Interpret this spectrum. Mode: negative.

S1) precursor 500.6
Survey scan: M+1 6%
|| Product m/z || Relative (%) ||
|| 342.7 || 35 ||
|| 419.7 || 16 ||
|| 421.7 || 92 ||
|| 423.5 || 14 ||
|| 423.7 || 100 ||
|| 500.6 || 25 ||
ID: Reads as inorganic or metal-containing ion. A better scan would help confirm this. (p = 0.77). Retention 5.2 min.

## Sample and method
Organism or sample type: Asparagopsis taxiformis
Acquired on: Bruker timsTOF
Sample: material: gametophyte thalli; sampling year: 2022; time: Fall; fractiontype: H'; sample source: sample; month: 10
Dataset: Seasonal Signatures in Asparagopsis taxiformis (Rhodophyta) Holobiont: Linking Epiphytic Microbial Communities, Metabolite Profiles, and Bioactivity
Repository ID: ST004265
